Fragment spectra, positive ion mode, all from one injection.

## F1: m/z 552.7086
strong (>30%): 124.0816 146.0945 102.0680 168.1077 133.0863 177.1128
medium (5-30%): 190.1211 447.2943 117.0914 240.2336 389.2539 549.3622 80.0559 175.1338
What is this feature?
Small ions: 117.0914 C6H13O2+. Formula: undetermined. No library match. Retention 7.1 min.

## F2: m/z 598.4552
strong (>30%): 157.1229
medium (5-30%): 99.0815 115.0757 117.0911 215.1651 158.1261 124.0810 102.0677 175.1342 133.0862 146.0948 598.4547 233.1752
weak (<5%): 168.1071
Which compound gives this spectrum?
Ion C30H64NO10+, likely [M+NH4]+ of C30H60O10; structure open. Retention 7.2 min.
Chance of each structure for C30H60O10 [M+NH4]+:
- 0.16 C=CCOCC(C)OCC(C)OCC(C)OCC(C)OCC(C)OCC(C)OCC(C)OCC(C)OCC(C)O (in silico)
- 0.04 C=CCOC(C)COC(C)COC(C)COC(C)COC(C)COC(C)COC(C)COC(C)COC(C)CO (in silico)
- 0.03 1,5,9,13,17,21,25,29,33,37-decaoxacyclotetracontane, C1COCCCOCCCOCCCOCCCOCCCOCCCOCCCOCCCOCCCOC1
- 0.77 other
Peaks:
- 115.0757 C6H11O2+
- 117.0911 C6H13O2+
- 157.1229 C9H17O2+
- 215.1651 C12H23O3+
- 233.1752 C12H25O4+
- 598.4547 C30H64NO10+ (precursor)

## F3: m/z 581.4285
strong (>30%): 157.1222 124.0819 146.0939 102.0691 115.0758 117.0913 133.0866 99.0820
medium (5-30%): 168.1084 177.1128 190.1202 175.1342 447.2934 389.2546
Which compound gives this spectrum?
Ion formula probably C30H61O10+. Another ion of the same compound would help confirm this. Retention 7.2 min.
Peaks:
- 115.0758 C6H11O2+
- 117.0913 C6H13O2+
- 157.1222 C9H17O2+

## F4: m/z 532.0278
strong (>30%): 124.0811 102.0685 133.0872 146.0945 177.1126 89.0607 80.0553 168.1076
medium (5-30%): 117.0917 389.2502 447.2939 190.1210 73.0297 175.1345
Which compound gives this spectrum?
Small ions: 117.0917 C6H13O2+. Formula: undetermined. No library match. Retention 7.2 min.

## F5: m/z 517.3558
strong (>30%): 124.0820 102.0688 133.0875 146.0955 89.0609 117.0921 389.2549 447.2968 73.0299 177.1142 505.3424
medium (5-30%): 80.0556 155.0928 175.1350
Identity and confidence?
Small ions: 155.0928 C6H11N4O+. Formula: undetermined. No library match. Retention 7.2 min.

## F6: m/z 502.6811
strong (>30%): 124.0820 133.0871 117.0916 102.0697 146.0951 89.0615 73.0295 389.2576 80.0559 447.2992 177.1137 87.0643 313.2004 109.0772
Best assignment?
Small ions: 117.0916 C6H13O2+. Formula: undetermined. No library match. Retention 7.2 min.

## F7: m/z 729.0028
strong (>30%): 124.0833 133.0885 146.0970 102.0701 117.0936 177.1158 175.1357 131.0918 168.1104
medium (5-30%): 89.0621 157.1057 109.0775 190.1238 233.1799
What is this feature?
Small ions: 146.0970 C10H12N+. Formula: undetermined. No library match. Retention 7.2 min.

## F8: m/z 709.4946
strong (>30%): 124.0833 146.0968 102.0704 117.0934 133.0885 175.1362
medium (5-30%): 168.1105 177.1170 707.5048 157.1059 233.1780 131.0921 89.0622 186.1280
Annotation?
Small ions: 146.0968 C10H12N+. Formula: undetermined. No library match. Retention 7.2 min.

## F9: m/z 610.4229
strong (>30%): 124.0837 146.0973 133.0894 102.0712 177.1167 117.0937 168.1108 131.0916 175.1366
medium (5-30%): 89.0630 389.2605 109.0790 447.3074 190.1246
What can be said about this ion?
Formula: undetermined. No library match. Retention 7.3 min.

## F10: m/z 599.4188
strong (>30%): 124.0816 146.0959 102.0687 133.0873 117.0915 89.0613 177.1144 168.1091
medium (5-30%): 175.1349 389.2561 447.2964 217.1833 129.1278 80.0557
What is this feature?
Small ions: 129.1278 C8H17O+, 117.0915 C6H13O2+. Formula: undetermined. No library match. Retention 7.3 min.

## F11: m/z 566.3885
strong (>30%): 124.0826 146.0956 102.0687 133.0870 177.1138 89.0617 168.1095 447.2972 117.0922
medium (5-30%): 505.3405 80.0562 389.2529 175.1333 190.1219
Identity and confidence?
Formula: undetermined. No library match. Retention 7.4 min.

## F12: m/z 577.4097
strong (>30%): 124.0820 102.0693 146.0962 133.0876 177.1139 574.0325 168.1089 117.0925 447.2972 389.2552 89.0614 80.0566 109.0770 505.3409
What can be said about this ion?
Small ions: 146.0962 C10H12N+. Formula: undetermined. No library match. Retention 7.4 min.

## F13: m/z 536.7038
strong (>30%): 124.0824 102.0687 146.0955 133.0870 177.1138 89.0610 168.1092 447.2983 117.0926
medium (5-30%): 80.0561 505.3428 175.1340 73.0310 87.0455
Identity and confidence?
Formula: undetermined. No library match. Retention 7.4 min.

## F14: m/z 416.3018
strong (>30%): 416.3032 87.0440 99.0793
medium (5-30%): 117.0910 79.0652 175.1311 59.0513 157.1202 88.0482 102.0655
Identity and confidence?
Small ions: 117.0910 C6H13O2+, 87.0440 C4H7O2+. Formula: undetermined. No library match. Retention 7.4 min.

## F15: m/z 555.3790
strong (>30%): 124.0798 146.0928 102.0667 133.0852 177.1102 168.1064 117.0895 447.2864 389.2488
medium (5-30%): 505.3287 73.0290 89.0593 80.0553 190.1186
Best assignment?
Small ions: 146.0928 C5H12N3O2+, 89.0593 C4H9O2+, 73.0290 C3H5O2+. Formula: undetermined. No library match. Retention 7.4 min.

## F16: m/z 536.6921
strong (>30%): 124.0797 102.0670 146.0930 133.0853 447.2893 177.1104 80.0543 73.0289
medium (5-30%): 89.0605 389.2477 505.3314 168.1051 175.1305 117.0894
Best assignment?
Small ions: 73.0289 C3H5O2+. Formula: undetermined. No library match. Retention 7.4 min.

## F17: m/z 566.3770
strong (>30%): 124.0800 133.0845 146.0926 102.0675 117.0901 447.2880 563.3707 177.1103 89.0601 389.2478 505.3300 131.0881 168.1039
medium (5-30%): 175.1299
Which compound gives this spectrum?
Small ions: 146.0926 C5H12N3O2+, 89.0601 C4H9O2+. Formula: undetermined. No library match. Retention 7.4 min.

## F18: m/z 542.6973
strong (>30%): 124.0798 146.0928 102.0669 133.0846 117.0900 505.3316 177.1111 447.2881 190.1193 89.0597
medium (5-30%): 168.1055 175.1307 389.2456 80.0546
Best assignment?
Small ions: 146.0928 C5H12N3O2+, 89.0597 C4H9O2+. Formula: undetermined. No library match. Retention 7.4 min.

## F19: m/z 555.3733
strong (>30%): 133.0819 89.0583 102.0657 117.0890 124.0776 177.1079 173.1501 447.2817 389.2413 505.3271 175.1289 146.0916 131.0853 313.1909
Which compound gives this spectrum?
Small ions: 131.0853 C10H11+, 102.0657 C3H8N3O+. Formula: undetermined. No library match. Retention 7.4 min.

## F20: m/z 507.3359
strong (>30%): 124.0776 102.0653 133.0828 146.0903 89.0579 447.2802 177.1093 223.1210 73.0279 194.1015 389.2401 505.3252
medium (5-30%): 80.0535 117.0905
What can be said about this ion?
Small ions: 73.0279 C3H5O2+. Formula: undetermined. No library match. Retention 7.4 min.

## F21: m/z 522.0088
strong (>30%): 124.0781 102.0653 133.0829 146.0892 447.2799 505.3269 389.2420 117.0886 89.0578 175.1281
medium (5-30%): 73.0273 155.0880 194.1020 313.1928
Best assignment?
Formula: undetermined. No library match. Retention 7.4 min.

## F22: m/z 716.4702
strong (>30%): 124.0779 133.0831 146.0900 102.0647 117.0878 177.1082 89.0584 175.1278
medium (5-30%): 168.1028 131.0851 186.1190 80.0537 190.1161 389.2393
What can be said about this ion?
Small ions: 131.0851 C10H11+. Formula: undetermined. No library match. Retention 7.4 min.

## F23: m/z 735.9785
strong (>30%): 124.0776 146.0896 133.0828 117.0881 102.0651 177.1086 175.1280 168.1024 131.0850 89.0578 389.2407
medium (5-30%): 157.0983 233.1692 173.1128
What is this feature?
Small ions: 168.1024 C9H14NO2+. Formula: undetermined. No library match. Retention 7.4 min.

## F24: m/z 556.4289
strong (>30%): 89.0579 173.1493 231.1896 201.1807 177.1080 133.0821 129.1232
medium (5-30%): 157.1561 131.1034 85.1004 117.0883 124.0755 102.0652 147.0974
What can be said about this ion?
Small ions: 124.0755 C7H10NO+. Formula: undetermined. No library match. Retention 7.5 min.

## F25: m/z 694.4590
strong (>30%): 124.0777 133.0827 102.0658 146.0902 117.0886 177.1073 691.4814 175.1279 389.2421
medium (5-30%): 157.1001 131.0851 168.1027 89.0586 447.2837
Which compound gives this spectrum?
Small ions: 131.0851 C10H11+, 102.0658 C3H8N3O+. Formula: undetermined. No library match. Retention 7.5 min.

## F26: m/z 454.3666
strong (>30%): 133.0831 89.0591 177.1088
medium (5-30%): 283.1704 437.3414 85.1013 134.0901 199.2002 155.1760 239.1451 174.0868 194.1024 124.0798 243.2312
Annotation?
Losses from the precursor: NH3 to 437.3414. Small ions: 174.0868 C6H12N3O3+, 85.1013 C6H13+. Formula: undetermined. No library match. Retention 7.5 min.

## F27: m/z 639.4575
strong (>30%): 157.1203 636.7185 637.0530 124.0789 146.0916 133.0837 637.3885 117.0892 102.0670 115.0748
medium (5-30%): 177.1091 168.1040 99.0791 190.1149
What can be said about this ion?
Formula: undetermined. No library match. Retention 7.5 min.

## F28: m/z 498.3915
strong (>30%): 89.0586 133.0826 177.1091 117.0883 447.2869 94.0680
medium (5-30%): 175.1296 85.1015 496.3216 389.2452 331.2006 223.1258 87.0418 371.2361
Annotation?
Small ions: 85.1015 C6H13+. Formula: undetermined. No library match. Retention 7.5 min.

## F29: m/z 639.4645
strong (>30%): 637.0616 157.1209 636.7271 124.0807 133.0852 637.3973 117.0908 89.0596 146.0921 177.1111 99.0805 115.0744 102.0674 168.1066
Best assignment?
Small ions: 146.0921 C5H12N3O2+, 117.0908 C6H13O2+, 99.0805 C6H11O+, 89.0596 C4H9O2+. Formula: undetermined. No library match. Retention 7.5 min.

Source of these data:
Source given for the study: food metagenome
MS platform: maXis
Method: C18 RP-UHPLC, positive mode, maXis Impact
Extract: ethanol
Data set: GFOP - Food - Plate8 normalLQ
